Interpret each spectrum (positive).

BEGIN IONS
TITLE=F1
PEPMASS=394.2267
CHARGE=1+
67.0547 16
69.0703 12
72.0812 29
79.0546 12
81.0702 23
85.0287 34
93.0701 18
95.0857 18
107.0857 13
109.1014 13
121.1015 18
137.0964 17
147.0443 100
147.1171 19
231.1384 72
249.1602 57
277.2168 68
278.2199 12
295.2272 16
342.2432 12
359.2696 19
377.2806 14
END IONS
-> Ion formula C18H36NO6S+; adduct and structure open. A better scan would help confirm this. Confidence 0.95. Elutes at 197 s.
Fragment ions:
  295.2272: C18H31O3+
  231.1384: C15H19O2+
  147.1171: C11H15+
  147.0443: C9H7O2+
  137.0964: C9H13O+
  121.1015: C9H13+
  109.1014: C8H13+
  107.0857: C8H11+
  95.0857: C7H11+
  93.0701: C7H9+
  85.0287: C4H5O2+
  81.0702: C6H9+
  79.0546: C6H7+
  69.0703: C5H9+
  67.0547: C5H7+

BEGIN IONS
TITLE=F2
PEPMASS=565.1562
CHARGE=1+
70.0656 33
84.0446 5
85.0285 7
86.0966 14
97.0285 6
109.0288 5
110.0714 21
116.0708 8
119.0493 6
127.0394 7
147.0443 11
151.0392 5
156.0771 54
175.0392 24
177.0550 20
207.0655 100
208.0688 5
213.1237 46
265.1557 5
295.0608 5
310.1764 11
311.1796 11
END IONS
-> By mass alone: 156.0771 C6H10N3O2+, 127.0394 C6H7O3+, 116.0708 C5H10NO2+, 110.0714 C5H8N3+, 109.0288 C6H5O2+, 97.0285 C5H5O2+, 86.0966 C5H12N+, 85.0285 C4H5O2+, 70.0656 C4H8N+. Possible markers: 110.0714 (histidine immonium), 70.0656 (proline immonium). Elutes at 143 s.

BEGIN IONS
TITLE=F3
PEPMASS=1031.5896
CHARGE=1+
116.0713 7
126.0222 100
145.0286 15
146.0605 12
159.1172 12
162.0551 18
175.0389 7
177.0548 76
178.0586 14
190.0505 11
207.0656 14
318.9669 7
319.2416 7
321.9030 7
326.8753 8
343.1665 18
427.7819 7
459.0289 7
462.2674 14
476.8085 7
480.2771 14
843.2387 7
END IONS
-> Tentative composition C52H91N2O14S2+. A better scan would help confirm this. Confidence 0.87. Elutes at 193 s.
Chance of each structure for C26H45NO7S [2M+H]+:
  taurohyocholic acid, CC(CCC(=O)NCCS(=O)(=O)O)C1CCC2C3C(O)C(O)C4CC(O)CCC4(C)C3CCC12C 0.30
  other 0.70
Fragment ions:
  480.2771: C30H42NS2+
  462.2674: C26H40NO4S+
  207.0656: C11H11O4+
  190.0505: C10H8NO3+
  177.0548: C10H9O3+
  175.0389: C10H7O3+
  162.0551: C9H8NO2+
  159.1172: C12H15+
  146.0605: C9H8NO+
  145.0286: C9H5O2+
  126.0222: C2H8NO3S+
  116.0713: C5H10NO2+

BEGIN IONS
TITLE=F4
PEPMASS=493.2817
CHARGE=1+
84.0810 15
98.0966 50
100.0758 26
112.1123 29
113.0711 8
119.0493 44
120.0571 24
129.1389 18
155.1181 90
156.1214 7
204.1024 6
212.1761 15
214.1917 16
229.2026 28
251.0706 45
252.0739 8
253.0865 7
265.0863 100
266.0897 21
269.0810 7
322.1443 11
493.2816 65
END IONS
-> [M+H]+ of C28H36N4O4; a weak lead is O=C1C2c3cc(ccc3OC2c2ccc(O)cc2)C2CC(O)=NCCCN1CCCCNCCCN2 or something close to it. Likely class: 2-arylbenzofuran flavonoids. Confidence 0.52. Elutes at 148 s.
Chance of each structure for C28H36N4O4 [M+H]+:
  O=C1C2c3cc(ccc3OC2c2ccc(O)cc2)C2CC(O)=NCCCN1CCCCNCCCN2 0.37
  O=C1CC2NCCCCNCCCN(CCCN1)C(=O)C1c3cc2ccc3OC1c1ccc(O)cc1 0.08
  O=C1CC2NCCCNCCCCN(CCCN1)C(=O)C=Cc1ccc(O)c(c1)Oc1ccc2cc1 0.08
  O=C1CC2NCCCNCCCCN(CCCN1)C(=O)C1c3c(cccc32)OC1c1ccc(O)cc1 0.06
  other 0.41
Fragment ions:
  493.2816: C28H37N4O4+ precursor
  322.1443: C20H20NO3+
  269.0810: C16H13O4+
  265.0863: C17H13O3+
  253.0865: C16H13O3+
  251.0706: C16H11O3+
  229.2026: C11H25N4O+
  214.1917: C11H24N3O+
  212.1761: C11H22N3O+
  204.1024: C12H14NO2+
  155.1181: C8H15N2O+
  129.1389: C7H17N2+
  120.0571: C8H8O+•
  119.0493: C8H7O+
  113.0711: C5H9N2O+
  112.1123: C7H14N+
  100.0758: C5H10NO+
  98.0966: C6H12N+
  84.0810: C5H10N+

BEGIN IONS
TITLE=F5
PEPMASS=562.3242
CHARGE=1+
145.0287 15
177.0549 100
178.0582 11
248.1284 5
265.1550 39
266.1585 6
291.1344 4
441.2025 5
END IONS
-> Tentative composition C28H44N5O7+. This ion alone may not settle the call. Confidence 0.53. Elutes at 153 s.
Fragment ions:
  265.1550: C14H21N2O3+
  248.1284: C14H18NO3+
  177.0549: C10H9O3+
  145.0287: C9H5O2+

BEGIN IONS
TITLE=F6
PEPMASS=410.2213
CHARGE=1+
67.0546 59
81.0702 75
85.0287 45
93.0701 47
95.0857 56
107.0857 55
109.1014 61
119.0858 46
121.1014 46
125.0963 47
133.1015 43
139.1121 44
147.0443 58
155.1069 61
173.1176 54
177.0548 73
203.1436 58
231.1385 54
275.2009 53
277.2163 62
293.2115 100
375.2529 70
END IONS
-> Formula candidates: C21H33ClN3O3+ (100% of fragment height). By mass alone: 173.1176 C9H17O3+, 155.1069 C9H15O2+, 139.1121 C9H15O+, 133.1015 C10H13+, 125.0963 C8H13O+, 121.1014 C9H13+, 119.0858 C9H11+, 109.1014 C8H13+, 107.0857 C8H11+, 95.0857 C7H11+, 93.0701 C7H9+, 85.0287 C4H5O2+, 81.0702 C6H9+, 67.0546 C5H7+. Elutes at 217 s.

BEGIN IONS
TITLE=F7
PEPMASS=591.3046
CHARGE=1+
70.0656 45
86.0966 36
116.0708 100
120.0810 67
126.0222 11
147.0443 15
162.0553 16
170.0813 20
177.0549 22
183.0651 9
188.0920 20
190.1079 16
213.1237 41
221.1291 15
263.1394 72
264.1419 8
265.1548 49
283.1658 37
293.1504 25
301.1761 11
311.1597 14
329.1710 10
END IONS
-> Tentative composition C29H43N4O9+. This ion alone may not settle the call. Confidence 0.72. Elutes at 164 s.
Fragment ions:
  329.1710: C15H25N2O6+
  311.1597: C15H23N2O5+
  301.1761: C14H25N2O5+
  293.1504: C15H21N2O4+
  283.1658: C14H23N2O4+
  265.1548: C14H21N2O3+
  263.1394: C14H19N2O3+
  221.1291: C12H17N2O2+
  213.1237: C10H17N2O3+
  190.1079: C8H16NO4+
  188.0920: C8H14NO4+
  183.0651: C9H11O4+
  177.0549: C10H9O3+
  170.0813: C8H12NO3+
  162.0553: C9H8NO2+
  147.0443: C9H7O2+
  120.0810: C8H10N+
  116.0708: C5H10NO2+
  86.0966: C5H12N+
  70.0656: C4H8N+

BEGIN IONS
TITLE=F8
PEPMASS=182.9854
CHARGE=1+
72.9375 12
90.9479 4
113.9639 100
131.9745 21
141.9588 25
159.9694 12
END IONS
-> Reads as inorganic or metal-containing ion. Confidence 0.80. Elutes at 228 s.

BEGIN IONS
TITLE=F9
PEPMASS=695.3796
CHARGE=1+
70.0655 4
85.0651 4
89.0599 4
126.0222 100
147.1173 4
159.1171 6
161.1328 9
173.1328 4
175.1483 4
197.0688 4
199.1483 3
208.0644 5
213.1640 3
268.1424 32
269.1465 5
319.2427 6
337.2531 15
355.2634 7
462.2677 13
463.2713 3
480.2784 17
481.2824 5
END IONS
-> Likely formula C32H55NO12S ([M+NH4]+, ion C32H59N2O12S+). Likely class: Steroids and steroid derivatives. Confidence 0.86. Elutes at 180 s.
Fragment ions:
  355.2634: C24H35O2+
  268.1424: C13H20N2O4+•
  208.0644: C7H14NO4S+
  161.1328: C12H17+
  159.1171: C12H15+
  147.1173: C11H15+
  126.0222: C2H8NO3S+
  89.0599: C4H9O2+

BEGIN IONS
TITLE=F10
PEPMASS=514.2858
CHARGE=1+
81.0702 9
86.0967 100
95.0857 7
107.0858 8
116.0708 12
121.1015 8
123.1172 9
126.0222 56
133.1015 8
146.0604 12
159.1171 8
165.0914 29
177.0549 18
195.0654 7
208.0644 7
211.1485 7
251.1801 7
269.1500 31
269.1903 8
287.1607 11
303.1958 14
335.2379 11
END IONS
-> Tentative composition C26H44NO7S+. A better scan would help confirm this. Confidence 0.86. Elutes at 178 s.
Chance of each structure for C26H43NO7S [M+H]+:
  7-oxo-taurodeoxycholate, CC(CCC(=O)NCCS(=O)(=O)O)C1CCC2C3C(=O)CC4CC(O)CCC4(C)C3CC(O)C12C 0.09
  CC(CCC(=O)NCCS(=O)(=O)O)C1CCC2C3C(=O)C(O)C4CC(O)CCC4(C)C3CCC12C (in silico) 0.04
  CC(CCC(=O)NCCS(=O)(=O)O)C1CCC23C4C(CC(O)C12C)C1(C)CCC(O)CC1CC43O 0.03
  other 0.84
Fragment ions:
  335.2379: C24H31O+
  303.1958: C19H27O3+
  269.1903: C19H25O+
  251.1801: C19H23+
  211.1485: C16H19+
  208.0644: C7H14NO4S+
  195.0654: C10H11O4+
  177.0549: C10H9O3+
  165.0914: C10H13O2+
  159.1171: C12H15+
  146.0604: C9H8NO+
  133.1015: C10H13+
  126.0222: C2H8NO3S+
  123.1172: C9H15+
  121.1015: C9H13+
  116.0708: C5H10NO2+
  107.0858: C8H11+
  95.0857: C7H11+
  86.0967: C5H12N+
  81.0702: C6H9+

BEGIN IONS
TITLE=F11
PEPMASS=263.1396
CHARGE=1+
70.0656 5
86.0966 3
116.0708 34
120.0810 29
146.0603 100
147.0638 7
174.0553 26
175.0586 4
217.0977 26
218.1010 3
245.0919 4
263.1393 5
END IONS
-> Likely formula C14H18N2O3 ([M+H]+, ion C14H19N2O3+). Confidence 0.78. Elutes at 135 s.
Fragment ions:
  263.1393: C14H19N2O3+ precursor
  217.0977: C12H13N2O2+
  174.0553: C10H8NO2+
  146.0603: C9H8NO+
  120.0810: C8H10N+
  116.0708: C5H10NO2+
  70.0656: C4H8N+

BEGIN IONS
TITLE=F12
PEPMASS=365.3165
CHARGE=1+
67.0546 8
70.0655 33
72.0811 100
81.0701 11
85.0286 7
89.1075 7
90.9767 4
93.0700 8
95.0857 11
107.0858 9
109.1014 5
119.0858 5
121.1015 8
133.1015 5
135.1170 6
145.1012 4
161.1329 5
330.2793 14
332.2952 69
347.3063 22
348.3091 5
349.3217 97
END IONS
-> Tentative composition C22H41N2O2+. Confidence 0.78. Elutes at 237 s.
Fragment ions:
  347.3063: C22H39N2O+
  330.2793: C22H36NO+
  161.1329: C12H17+
  145.1012: C11H13+
  135.1170: C10H15+
  133.1015: C10H13+
  121.1015: C9H13+
  119.0858: C9H11+
  109.1014: C8H13+
  107.0858: C8H11+
  95.0857: C7H11+
  93.0700: C7H9+
  89.1075: C4H13N2+
  85.0286: C4H5O2+
  81.0701: C6H9+
  72.0811: C4H10N+
  70.0655: C4H8N+
  67.0546: C5H7+

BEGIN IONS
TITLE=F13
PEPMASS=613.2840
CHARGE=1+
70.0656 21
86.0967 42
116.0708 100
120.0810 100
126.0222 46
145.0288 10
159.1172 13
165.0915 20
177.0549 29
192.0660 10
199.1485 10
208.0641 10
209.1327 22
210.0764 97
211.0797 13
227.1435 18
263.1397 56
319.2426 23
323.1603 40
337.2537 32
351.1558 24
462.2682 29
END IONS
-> [M+NH4]+ of C26H45NO10S2; a weak lead is 3-Sulfocholyltaurine, CC(CCC(=O)NCCS(=O)(=O)O)C1CCC2C3C(O)CC4CC(OS(=O)(=O)O)CCC4(C)C3CC(O)C12C or something close to it. Likely class: Steroids and steroid derivatives. A better scan would help confirm this. Confidence 0.51. Elutes at 199 s.
Chance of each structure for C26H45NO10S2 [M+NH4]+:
  3-Sulfocholyltaurine, CC(CCC(=O)NCCS(=O)(=O)O)C1CCC2C3C(O)CC4CC(OS(=O)(=O)O)CCC4(C)C3CC(O)C12C 0.22
  CC(CCC(=O)NCCS(=O)(=O)O)C1CCC2C3C(OS(=O)(=O)O)CC4CC(O)CCC4(C)C3CC(O)C12C 0.11
  other 0.67
Fragment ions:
  337.2537: C24H33O+
  323.1603: C16H23N2O5+
  263.1397: C14H19N2O3+
  227.1435: C16H19O+
  210.0764: C10H12NO4+
  208.0641: C7H14NO4S+
  199.1485: C15H19+
  192.0660: C10H10NO3+
  177.0549: C10H9O3+
  165.0915: C10H13O2+
  159.1172: C12H15+
  145.0288: C9H5O2+
  126.0222: C2H8NO3S+
  120.0810: C8H10N+
  116.0708: C5H10NO2+
  86.0967: C5H12N+
  70.0656: C4H8N+

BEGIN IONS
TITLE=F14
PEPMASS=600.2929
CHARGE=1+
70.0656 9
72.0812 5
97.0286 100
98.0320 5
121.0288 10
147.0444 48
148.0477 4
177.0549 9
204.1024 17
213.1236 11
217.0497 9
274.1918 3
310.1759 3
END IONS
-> Tentative composition C31H42N3O9+. Confidence 0.74. Elutes at 141 s.
Fragment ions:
  217.0497: C12H9O4+
  213.1236: C10H17N2O3+
  204.1024: C12H14NO2+
  177.0549: C10H9O3+
  147.0444: C9H7O2+
  121.0288: C7H5O2+
  97.0286: C5H5O2+
  72.0812: C4H10N+
  70.0656: C4H8N+

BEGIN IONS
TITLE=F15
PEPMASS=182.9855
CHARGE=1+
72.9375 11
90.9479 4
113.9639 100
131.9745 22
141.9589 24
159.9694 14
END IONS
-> Reads as inorganic or metal-containing ion. Confidence 0.80. Elutes at 130 s.

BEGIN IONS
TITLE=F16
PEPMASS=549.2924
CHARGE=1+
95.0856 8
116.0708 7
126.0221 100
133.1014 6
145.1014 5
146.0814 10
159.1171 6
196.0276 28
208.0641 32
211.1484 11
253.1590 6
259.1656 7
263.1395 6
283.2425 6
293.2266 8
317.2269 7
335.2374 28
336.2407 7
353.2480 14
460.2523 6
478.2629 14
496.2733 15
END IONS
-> Likely formula C27H40N4O8 ([M+H]+, ion C27H41N4O8+). Likely class: Carboxylic acids and derivatives. A better scan would help confirm this. Confidence 0.89. Elutes at 176 s.
Fragment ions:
  353.2480: C24H33O2+
  335.2374: C24H31O+
  317.2269: C24H29+
  293.2266: C22H29+
  283.2425: C21H31+
  263.1395: C14H19N2O3+
  259.1656: C12H23N2O4+
  253.1590: C18H21O+
  211.1484: C16H19+
  208.0641: C13H8N2O+•
  159.1171: C12H15+
  146.0814: C6H12NO3+
  145.1014: C11H13+
  133.1014: C10H13+
  116.0708: C5H10NO2+
  95.0856: C7H11+

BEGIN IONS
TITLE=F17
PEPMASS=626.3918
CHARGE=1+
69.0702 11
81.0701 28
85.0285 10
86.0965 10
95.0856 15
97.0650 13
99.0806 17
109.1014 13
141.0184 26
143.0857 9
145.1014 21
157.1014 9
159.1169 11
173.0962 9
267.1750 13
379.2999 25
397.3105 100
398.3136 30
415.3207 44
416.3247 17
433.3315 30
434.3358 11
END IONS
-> Tentative composition C33H56NO10+. Confidence 0.70. Elutes at 238 s.
Fragment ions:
  433.3315: C27H45O4+
  415.3207: C27H43O3+
  397.3105: C27H41O2+
  267.1750: C19H23O+
  173.0962: C12H13O+
  159.1169: C12H15+
  157.1014: C12H13+
  145.1014: C11H13+
  143.0857: C11H11+
  141.0184: C6H5O4+
  109.1014: C8H13+
  99.0806: C6H11O+
  97.0650: C6H9O+
  95.0856: C7H11+
  85.0285: C4H5O2+
  81.0701: C6H9+
  69.0702: C5H9+

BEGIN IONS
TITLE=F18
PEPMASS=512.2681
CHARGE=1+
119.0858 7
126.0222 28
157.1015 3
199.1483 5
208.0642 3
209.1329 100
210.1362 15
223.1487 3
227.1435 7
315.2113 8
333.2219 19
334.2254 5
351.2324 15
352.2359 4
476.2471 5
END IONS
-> Likely formula C26H41NO7S ([M+H]+, ion C26H42NO7S+). Likely class: Steroids and steroid derivatives. Confidence 0.77. Elutes at 190 s.
Chance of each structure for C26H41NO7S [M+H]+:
  CC(CCC(=O)NCCS(=O)(=O)O)C1CCC2C3C(O)CC4=CC(=O)CCC4(C)C3CC(O)C12C (in silico) 0.11
  other 0.89
Fragment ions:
  476.2471: C26H38NO5S+
  351.2324: C24H31O2+
  333.2219: C24H29O+
  315.2113: C24H27+
  227.1435: C16H19O+
  209.1329: C16H17+
  199.1483: C15H19+
  126.0222: C2H8NO3S+
  119.0858: C9H11+

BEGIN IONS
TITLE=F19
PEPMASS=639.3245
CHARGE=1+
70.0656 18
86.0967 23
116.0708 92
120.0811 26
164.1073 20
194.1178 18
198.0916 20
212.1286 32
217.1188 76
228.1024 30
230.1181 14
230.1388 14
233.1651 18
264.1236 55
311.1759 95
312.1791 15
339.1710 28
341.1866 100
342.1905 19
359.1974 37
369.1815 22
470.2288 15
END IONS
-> Likely formula C30H46N4O11 ([M+H]+, ion C30H47N4O11+). Confidence 0.90. Elutes at 147 s.
Chance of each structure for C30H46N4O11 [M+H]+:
  CC(C)CC(NC(=O)C(Cc1ccccc1)NCC(=O)C(O)C(O)C(O)CO)C(=O)NC(C(=O)N1CCCC1C(=O)O)C(C)O (in silico) 0.11
  other 0.89
Fragment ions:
  369.1815: C21H25N2O4+
  359.1974: C20H27N2O4+
  341.1866: C20H25N2O3+
  339.1710: C20H23N2O3+
  311.1759: C19H23N2O2+
  264.1236: C14H18NO4+
  233.1651: C14H21N2O+
  230.1388: C11H20NO4+
  230.1181: C14H16NO2+
  228.1024: C14H14NO2+
  217.1188: C9H17N2O4+
  212.1286: C11H18NO3+
  198.0916: C13H12NO+
  194.1178: C11H16NO2+
  164.1073: C10H14NO+
  120.0811: C8H10N+
  116.0708: C5H10NO2+
  86.0967: C5H12N+
  70.0656: C4H8N+

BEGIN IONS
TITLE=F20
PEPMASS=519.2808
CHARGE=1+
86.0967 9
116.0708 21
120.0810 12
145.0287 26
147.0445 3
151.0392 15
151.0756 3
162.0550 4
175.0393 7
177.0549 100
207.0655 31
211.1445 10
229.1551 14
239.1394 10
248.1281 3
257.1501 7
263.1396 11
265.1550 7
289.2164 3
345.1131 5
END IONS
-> Likely formula C26H38N4O7 ([M+H]+, ion C26H39N4O7+). Likely class: Carboxylic acids and derivatives. A better scan would help confirm this. Confidence 0.85. Elutes at 170 s.
Fragment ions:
  265.1550: C14H21N2O3+
  263.1396: C14H19N2O3+
  257.1501: C12H21N2O4+
  239.1394: C12H19N2O3+
  229.1551: C11H21N2O3+
  211.1445: C11H19N2O2+
  207.0655: C11H11O4+
  177.0549: C10H9O3+
  175.0393: C10H7O3+
  151.0392: C8H7O3+
  145.0287: C9H5O2+
  120.0810: C8H10N+
  116.0708: C5H10NO2+
  86.0967: C5H12N+

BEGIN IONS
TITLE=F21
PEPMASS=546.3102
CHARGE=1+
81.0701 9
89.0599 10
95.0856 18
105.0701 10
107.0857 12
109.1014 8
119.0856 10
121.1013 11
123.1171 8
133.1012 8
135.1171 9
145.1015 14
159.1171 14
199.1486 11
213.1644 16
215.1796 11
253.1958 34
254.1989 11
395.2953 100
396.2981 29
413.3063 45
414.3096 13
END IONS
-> Likely formula C27H44O8S ([M+NH4]+, ion C27H48NO8S+). Elutes at 231 s.

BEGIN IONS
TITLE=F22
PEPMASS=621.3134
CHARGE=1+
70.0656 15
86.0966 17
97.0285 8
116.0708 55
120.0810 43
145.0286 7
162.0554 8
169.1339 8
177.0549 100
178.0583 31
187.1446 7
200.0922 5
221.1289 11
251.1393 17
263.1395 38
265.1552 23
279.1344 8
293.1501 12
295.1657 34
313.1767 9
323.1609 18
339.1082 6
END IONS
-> Likely formula C30H44N4O10 ([M+H]+, ion C30H45N4O10+). Likely class: Carboxylic acids and derivatives. Confidence 0.90. Elutes at 158 s.
Chance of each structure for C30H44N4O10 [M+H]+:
  CC=C(NCC(=O)C(O)C(O)C(O)CO)C(=O)NC(CC(C)C)C(=O)NC(Cc1ccccc1)C(=O)N1CCCC1C(=O)O (in silico) 0.08
  CC=C(NCC(=O)C(O)C(O)C(O)CO)C(=O)NC(C(=O)NC(Cc1ccccc1)C(=O)N1CCCC1C(=O)O)C(C)CC (in silico) 0.06
  other 0.86
Fragment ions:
  339.1082: C16H19O8+
  323.1609: C16H23N2O5+
  313.1767: C15H25N2O5+
  295.1657: C15H23N2O4+
  293.1501: C15H21N2O4+
  279.1344: C14H19N2O4+
  265.1552: C14H21N2O3+
  263.1395: C14H19N2O3+
  251.1393: C13H19N2O3+
  221.1289: C12H17N2O2+
  200.0922: C9H14NO4+
  187.1446: C9H19N2O2+
  177.0549: C10H9O3+
  169.1339: C9H17N2O+
  162.0554: C9H8NO2+
  145.0286: C9H5O2+
  120.0810: C8H10N+
  116.0708: C5H10NO2+
  97.0285: C5H5O2+
  86.0966: C5H12N+
  70.0656: C4H8N+

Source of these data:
Organism: Mus musculus
Instrument: Q Exactive
Material: feces
Method: C18 positive mode DDA Q Exactive
Study: Maternal Infant Mouse Antibiotics
Repository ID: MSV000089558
